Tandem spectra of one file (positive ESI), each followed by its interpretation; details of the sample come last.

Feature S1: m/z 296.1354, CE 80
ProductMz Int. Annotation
56.9649 46
82.0401 11 C3H4N3+
90.9478 14
96.0557 21 C4H6N3+
108.0431 33 C4H4N4+•
114.9590 12
116.9664 23
123.0667 56 C5H7N4+
149.0697 17 C6H7N5+•
164.0932 100 C7H10N5+
Result: [M+H]+ of C12H17N5O4; probably N6,N6-Dimethyladenosine, CN(C)c1ncnc2c1ncn2C1OC(CO)C(O)C1O or a near isomer. Likely class: Purine nucleosides. (p = 0.90).
Candidates for C12H17N5O4 [M+H]+, with the chance of each: N6,N6-Dimethyladenosine, CN(C)c1ncnc2c1ncn2C1OC(CO)C(O)C1O, p=0.24; CNc1nc(C)nc2c1ncn2C1OC(CO)C(O)C1O, p=0.07; CN1C=NC(C=N)c2ncn(C3OC(CO)C(O)C3O)c21, p=0.04; not listed, p=0.65

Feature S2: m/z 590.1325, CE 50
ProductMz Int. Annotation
74.0061 29 C2H4NS+
84.0446 38 C4H6NO+
97.0286 51 C5H5O2+
112.0396 21 C5H6NO2+
130.0500 100 C5H8NO3+
162.0551 20 C9H8NO2+
177.0329 24
208.0606 58
238.0712 21
243.0435 19
Result: Ion formula probably C26H23F3N5O6S+. (p = 0.51).

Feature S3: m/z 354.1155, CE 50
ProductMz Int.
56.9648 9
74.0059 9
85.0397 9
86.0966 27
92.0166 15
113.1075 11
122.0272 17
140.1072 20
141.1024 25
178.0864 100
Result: Small ions: 141.1024 C7H13N2O+, 140.1072 C8H14NO+, 113.1075 C6H13N2+, 86.0966 C5H12N+, 85.0397 C3H5N2O+. Possible markers: 86.0966 (leucine or isoleucine immonium).

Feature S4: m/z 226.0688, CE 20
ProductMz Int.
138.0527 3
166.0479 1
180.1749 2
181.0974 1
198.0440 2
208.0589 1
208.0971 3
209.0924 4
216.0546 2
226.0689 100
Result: Ion C8H13NNaO5+, likely [M+Na]+ of C8H13NO5; structure open.

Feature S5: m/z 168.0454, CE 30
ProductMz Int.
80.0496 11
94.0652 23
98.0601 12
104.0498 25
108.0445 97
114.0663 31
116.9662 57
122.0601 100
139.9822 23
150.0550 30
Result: Ion formula probably C6H11NNaOS+. This spectrum alone may not be enough to confirm it. Some main peaks are unassigned, so the spectrum may be mixed.

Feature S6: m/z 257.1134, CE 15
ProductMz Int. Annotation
125.0712 3 C6H9N2O+
240.0868 7 C11H14NO5+ (NH3 lost)
257.1133 100 C11H17N2O5+ (precursor)
Result: Ion formula probably C11H17N2O5+. (p = 0.57).
Candidates for C11H16N2O5 [M+H]+, with the chance of each: 1-(beta-Ribofuranosyl)-1,4-dihydronicotinamide, NC(=O)C1=CN(C2OC(CO)C(O)C2O)C=CC1, p=0.42; not listed, p=0.58

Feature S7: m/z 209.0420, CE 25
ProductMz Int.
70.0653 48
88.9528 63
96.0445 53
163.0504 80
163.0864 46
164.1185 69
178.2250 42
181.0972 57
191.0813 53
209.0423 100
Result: No annotation.

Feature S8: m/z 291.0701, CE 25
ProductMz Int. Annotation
60.0806 6
85.0282 27 C4H5O2+
129.0544 31 C6H9O3+
162.0500 6
193.0030 6
211.0138 8
241.0242 8
244.1164 10
245.1288 6
291.0700 100 C10H12N4NaO5+ (precursor)
Result: Ion C10H12N4NaO5+, likely [M+Na]+ of C10H12N4O5; structure open. A better scan would help confirm this. (p = 0.73).
Candidates for C10H12N4O5 [M+Na]+, with the chance of each: Inosine, O=c1nc[nH]c2c1ncn2C1OC(CO)C(O)C1O, p=0.23; not listed, p=0.77

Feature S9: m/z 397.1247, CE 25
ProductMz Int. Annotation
167.0563 5
201.0657 9 C11H9N2O2+
221.0785 14
221.0920 9 C11H13N2O3+
221.1285 35 C12H17N2O2+
221.1646 11
229.0605 10 C12H9N2O3+
247.0715 38 C12H11N2O4+
265.0820 100 C12H13N2O5+
280.9972 10
Result: Ion formula probably C17H21N2O9+. (p = 0.69).

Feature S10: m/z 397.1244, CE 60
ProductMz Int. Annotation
56.9650 12
124.0507 8
149.0461 13
173.0712 13 C10H9N2O+
175.0505 13 C9H7N2O2+
187.0504 14 C10H7N2O2+
191.0453 100 C9H7N2O3+
201.0661 12 C11H9N2O2+
257.0196 16
265.0820 21 C12H13N2O5+
Result: Ion C17H21N2O9+, likely [M+H]+ of C17H20N2O9; structure open. A better scan would help confirm this. (p = 0.90).

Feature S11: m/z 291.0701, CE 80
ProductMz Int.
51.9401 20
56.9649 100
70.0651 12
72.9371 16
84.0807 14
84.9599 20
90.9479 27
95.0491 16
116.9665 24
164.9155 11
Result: Ion formula probably C10H12N4NaO5+. A better scan would help confirm this. Some main peaks are unassigned, so the spectrum may be mixed.

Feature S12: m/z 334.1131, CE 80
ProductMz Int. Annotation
56.9649 17
81.0336 73 C5H5O+
85.0287 17 C4H5O2+
92.9618 12
95.0128 17 C5H3O2+
109.0285 100 C6H5O2+
112.0217 17
113.0294 46
116.9660 13
158.0270 20
Result: Ion C13H20NO9+, likely [M+NH4]+ of C13H16O9; structure open. Likely class: Organooxygen compounds. A better scan would help confirm this. (p = 0.93).
Candidates for C13H16O9 [M+NH4]+, with the chance of each: 2-methoxyhydroquinone glucuronide, COc1cc(OC2OC(C(=O)O)C(O)C(O)C2O)ccc1O, p=0.11; not listed, p=0.89

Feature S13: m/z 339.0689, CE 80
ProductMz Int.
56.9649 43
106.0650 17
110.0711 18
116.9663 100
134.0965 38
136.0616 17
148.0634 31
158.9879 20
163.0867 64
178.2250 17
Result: Small ions: 136.0616 C5H6N5+, 134.0965 C9H12N+, 110.0711 C5H8N3+, 106.0650 C7H8N+. Possible markers: 136.0616 (protonated adenine), 110.0711 (histidine immonium).

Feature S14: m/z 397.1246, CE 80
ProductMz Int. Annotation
55.0178 5 C3H3O+
130.0653 8 C9H8N+
155.0603 14 C10H7N2+
163.0504 15 C8H7N2O2+
173.0713 9 C10H9N2O+
175.0503 9 C9H7N2O2+
183.0555 5 C11H7N2O+
187.0502 11 C10H7N2O2+
189.0295 8 C9H5N2O3+
191.0452 100 C9H7N2O3+
Result: Ion formula probably C17H21N2O9+. (p = 0.57).

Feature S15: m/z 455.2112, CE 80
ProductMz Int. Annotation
56.9647 24
84.0443 11 C4H6NO+
116.9663 33
124.0506 29 C5H6N3O+
139.9821 95 CH2NO7+
149.0458 100 C6H5N4O+
159.9899 14
221.0149 48 C4H5N4O7+
221.9984 19
265.0042 21
Result: Ion formula probably C18H32N4NaO8+. A better scan would help confirm this. (p = 0.84).
Candidates for C9H16N2O4 [2M+Na]+, with the chance of each: N-acetyltheanine, CCNC(=O)CCC(NC(C)=O)C(=O)O, p=0.25; 2-acetamido-5-(dimethylamino)-5-oxopentanoic acid, CC(=O)NC(CCC(=O)N(C)C)C(=O)O, p=0.03; not listed, p=0.72

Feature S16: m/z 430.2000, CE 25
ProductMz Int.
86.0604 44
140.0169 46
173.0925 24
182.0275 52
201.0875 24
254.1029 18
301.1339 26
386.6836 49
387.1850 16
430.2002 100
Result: Small ions: 173.0925 C7H13N2O3+, 86.0604 C4H8NO+.

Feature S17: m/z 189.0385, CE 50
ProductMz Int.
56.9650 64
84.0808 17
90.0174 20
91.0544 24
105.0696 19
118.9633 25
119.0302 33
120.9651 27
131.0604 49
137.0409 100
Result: Small ions: 91.0544 C7H7+. Possible markers: 91.0544 (benzyl or tropylium).

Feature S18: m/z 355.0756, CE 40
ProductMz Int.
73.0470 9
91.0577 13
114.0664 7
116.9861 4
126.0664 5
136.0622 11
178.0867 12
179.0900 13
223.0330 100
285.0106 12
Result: Losses from the precursor: C5H8O4 to 223.0330. Small ions: 136.0622 C5H6N5+, 126.0664 C5H8N3O+, 114.0664 C4H8N3O+.

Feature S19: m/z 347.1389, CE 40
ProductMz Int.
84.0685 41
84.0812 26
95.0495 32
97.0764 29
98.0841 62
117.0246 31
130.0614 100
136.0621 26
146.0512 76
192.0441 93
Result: Small ions: 136.0621 C5H6N5+, 97.0764 C5H9N2+, 95.0495 C6H7O+, 84.0812 C5H10N+. Possible markers: 136.0621 (protonated adenine), 84.0812 (lysine or pipecolate immonium). Formula candidates: C13H23N4O5S+, score 0.23.

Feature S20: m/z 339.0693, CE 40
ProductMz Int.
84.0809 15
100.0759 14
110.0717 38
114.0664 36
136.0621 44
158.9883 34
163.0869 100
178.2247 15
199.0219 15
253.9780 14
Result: Small ions: 136.0621 C5H6N5+, 114.0664 C4H8N3O+, 110.0717 C5H8N3+, 100.0759 C5H10NO+, 84.0809 C5H10N+. Possible markers: 136.0621 (protonated adenine), 110.0717 (histidine immonium), 84.0809 (lysine or pipecolate immonium).

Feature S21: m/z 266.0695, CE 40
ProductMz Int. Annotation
99.0443 45 C5H7O2+
126.0221 100 C2H8NO3S+
131.0163 79 C5H7O2S+
141.0006 42 C6H5O2S+
149.0459 43
150.0491 27
167.0565 27
197.9961 32
222.0162 25
238.9862 34
Result: Ion C9H16NO6S+, likely [M+H]+ of C9H15NO6S; structure open. (p = 0.85).

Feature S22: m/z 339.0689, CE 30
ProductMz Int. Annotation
158.9881 17
163.0367 28 C7H8NaO3+
163.0502 9
163.0868 14
181.0108 43 C6H6NaO5+
199.0214 100 C6H8NaO6+
201.0092 11
253.9776 11
296.9825 15
297.0397 11
Result: Ion formula probably C13H16NaO9+. (p = 0.57).
Candidates for C13H16O9 [M+Na]+, with the chance of each: COc1cccc(O)c1OC1OC(C(=O)O)C(O)C(O)C1O, p=0.09; COc1cccc(OC2OC(C(=O)O)C(O)C(O)C2O)c1O, p=0.04; not listed, p=0.87

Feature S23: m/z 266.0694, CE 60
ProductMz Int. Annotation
56.9649 15
67.0544 100 C5H7+
69.0700 15 C5H9+
70.0289 70 C3H4NO+
71.0493 41 C4H7O+
95.0493 19 C6H7O+
108.0116 29 C2H6NO2S+
113.0057 22 C5H5OS+
126.0221 66 C2H8NO3S+
141.0006 25 C6H5O2S+
Result: Ion C9H16NO6S+, likely [M+H]+ of C9H15NO6S; structure open. (p = 0.85).

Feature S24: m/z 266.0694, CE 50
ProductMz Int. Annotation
67.0544 65 C5H7+
69.0701 17 C5H9+
70.0289 39 C3H4NO+
71.0493 29 C4H7O+
95.0493 17 C6H7O+
99.0443 22 C5H7O2+
108.0115 26 C2H6NO2S+
126.0221 100 C2H8NO3S+
131.0163 21 C5H7O2S+
141.0006 30 C6H5O2S+
Result: Ion C9H16NO6S+, likely [M+H]+ of C9H15NO6S; structure open. (p = 0.85).

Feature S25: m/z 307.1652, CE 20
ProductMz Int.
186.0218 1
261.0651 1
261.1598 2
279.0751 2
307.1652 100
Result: Ion formula C16H23N2O4+; adduct and structure open. A better scan would help confirm this.

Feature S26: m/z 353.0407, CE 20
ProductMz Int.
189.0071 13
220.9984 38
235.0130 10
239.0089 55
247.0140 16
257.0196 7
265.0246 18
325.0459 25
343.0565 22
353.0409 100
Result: Losses from the precursor: CO to 325.0459, C5H8O4 to 220.9984.

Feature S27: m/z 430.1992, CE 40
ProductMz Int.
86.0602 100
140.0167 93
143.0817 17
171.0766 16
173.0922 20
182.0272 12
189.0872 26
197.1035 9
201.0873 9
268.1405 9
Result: Small ions: 173.0922 C7H13N2O3+, 171.0766 C7H11N2O3+, 143.0817 C6H11N2O2+, 86.0602 C4H8NO+.

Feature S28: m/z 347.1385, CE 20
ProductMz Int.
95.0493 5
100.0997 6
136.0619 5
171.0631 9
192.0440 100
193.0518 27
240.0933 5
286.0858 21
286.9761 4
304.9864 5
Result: Small ions: 95.0493 C6H7O+. Formula candidates: C13H23N4O5S+, score 0.08.

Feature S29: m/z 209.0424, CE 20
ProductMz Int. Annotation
88.9528 7
120.9902 6 C4H2NaO3+ (C4H8O2 lost)
138.9700 6
148.9852 25
163.0503 12
166.9958 30 C5H4NaO5+ (C3H6 lost)
167.0858 5
181.0996 5
191.0813 5
209.0423 100 C8H10NaO5+ (precursor)
Result: Ion formula probably C8H10NaO5+. (p = 0.85).

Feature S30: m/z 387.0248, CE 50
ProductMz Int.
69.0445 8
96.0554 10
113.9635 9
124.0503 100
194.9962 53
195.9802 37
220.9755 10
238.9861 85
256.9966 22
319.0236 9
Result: Small ions: 124.0503 C5H6N3O+, 96.0554 C4H6N3+, 69.0445 C3H5N2+.

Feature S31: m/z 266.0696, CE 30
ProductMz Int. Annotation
99.0443 20 C5H7O2+
126.0222 100 C2H8NO3S+
127.0392 19 C6H7O3+
131.0163 41 C5H7O2S+
141.0008 29 C6H5O2S+
177.0218 74 C6H9O4S+ (C3H7NO2 lost)
220.0640 57 C8H14NO4S+ (CH2O2 lost)
238.9864 38
247.9956 23
256.9971 19
Result: Ion C9H16NO6S+, likely [M+H]+ of C9H15NO6S; structure open. (p = 0.86).

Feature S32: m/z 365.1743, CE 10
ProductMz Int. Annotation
185.0810 1 C9H13O4+
189.0157 1
365.1743 100 C15H29N2O6S+ (precursor)
Result: Ion formula probably C15H29N2O6S+. A better scan would help confirm this. (p = 0.73).

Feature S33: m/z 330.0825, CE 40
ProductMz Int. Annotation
126.0552 2
136.0620 9
154.0500 100 C7H8NO3+
Result: Ion C13H16NO9+, likely [M+H]+ of C13H15NO9; structure open. Likely class: Organooxygen compounds. (p = 0.80).

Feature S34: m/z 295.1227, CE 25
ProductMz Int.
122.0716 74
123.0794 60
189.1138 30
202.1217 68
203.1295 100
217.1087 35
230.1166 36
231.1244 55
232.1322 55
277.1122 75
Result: Losses from the precursor: H2O to 277.1122. Formula candidates: C13H19N4O2S+, score 0.88. If right, neutral C13H18N4O2S, [M+H]+. If C13H19N4O2S+: fragments: 277.1122 C13H17N4OS+, 231.1244 C12H15N4O+, 217.1087 C11H13N4O+, 203.1295 C11H15N4+, 189.1138 C10H13N4+, 122.0716 C6H8N3+.

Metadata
Study organism: Homo sapiens
Study: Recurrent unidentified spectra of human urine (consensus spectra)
